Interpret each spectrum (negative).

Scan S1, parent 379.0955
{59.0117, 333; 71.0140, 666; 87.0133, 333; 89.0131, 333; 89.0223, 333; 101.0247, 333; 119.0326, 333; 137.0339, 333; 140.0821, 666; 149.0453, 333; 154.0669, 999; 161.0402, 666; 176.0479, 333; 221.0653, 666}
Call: Best ion formula, uncertain: C19H20ClO6-. Much of the strong signal is not assigned to this ion. Retention time: 6.6 min.

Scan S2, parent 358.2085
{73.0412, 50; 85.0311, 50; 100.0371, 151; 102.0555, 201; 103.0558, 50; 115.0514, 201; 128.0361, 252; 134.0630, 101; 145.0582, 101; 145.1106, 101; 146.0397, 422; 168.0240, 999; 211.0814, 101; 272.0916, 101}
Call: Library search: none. Formula: undetermined. Low-mass fragments fit 102.0555 C4H8NO2-, 73.0412 C2H5N2O-. Retention time: 6.6 min.

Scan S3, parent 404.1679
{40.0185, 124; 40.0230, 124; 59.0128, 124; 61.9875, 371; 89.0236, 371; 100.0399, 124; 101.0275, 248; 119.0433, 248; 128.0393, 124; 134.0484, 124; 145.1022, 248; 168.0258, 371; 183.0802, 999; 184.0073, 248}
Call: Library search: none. Formula: undetermined. Low-mass fragments fit 145.1022 C11H13-, 89.0236 C3H5O3-, 59.0128 C2H3O2-, 40.0185 C2H2N-. Commonly read as 89.0236 (lactate), though other structures fit. Retention time: 6.6 min.

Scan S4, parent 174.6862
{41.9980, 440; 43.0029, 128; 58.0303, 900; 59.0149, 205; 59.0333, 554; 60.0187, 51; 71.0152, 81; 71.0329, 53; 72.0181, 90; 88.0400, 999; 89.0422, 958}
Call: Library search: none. Formula: undetermined. The spectrum may be mixed. Retention time: 6.7 min.

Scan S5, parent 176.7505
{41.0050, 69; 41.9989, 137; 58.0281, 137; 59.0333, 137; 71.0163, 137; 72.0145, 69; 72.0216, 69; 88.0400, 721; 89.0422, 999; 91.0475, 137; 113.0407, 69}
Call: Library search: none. Formula: undetermined. The spectrum may be mixed. Retention time: 6.7 min.

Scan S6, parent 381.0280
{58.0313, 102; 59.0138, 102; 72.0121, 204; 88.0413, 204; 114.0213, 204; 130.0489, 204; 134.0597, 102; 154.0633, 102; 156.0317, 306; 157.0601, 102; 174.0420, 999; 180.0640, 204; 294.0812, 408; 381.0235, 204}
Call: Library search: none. Formula: undetermined. Low-mass fragments fit 88.0413 C3H6NO2-, 59.0138 C2H3O2-. Retention time: 6.7 min.

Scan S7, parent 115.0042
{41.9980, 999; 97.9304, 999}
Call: Best ion formula, uncertain: C4H3O4-. Possibly formed in the source. Much of the strong signal is not assigned to this ion. Retention time: 6.7 min.

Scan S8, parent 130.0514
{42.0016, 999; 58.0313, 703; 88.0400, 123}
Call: Best ion formula, uncertain: C5H8NO3-. Another ion of the same compound would help confirm this. Much of the strong signal is not assigned to this ion. Retention time: 6.7 min.

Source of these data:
Sample origin: Homo sapiens
Acquired on: ABI Sciex 6600 TripleTOF
Preparation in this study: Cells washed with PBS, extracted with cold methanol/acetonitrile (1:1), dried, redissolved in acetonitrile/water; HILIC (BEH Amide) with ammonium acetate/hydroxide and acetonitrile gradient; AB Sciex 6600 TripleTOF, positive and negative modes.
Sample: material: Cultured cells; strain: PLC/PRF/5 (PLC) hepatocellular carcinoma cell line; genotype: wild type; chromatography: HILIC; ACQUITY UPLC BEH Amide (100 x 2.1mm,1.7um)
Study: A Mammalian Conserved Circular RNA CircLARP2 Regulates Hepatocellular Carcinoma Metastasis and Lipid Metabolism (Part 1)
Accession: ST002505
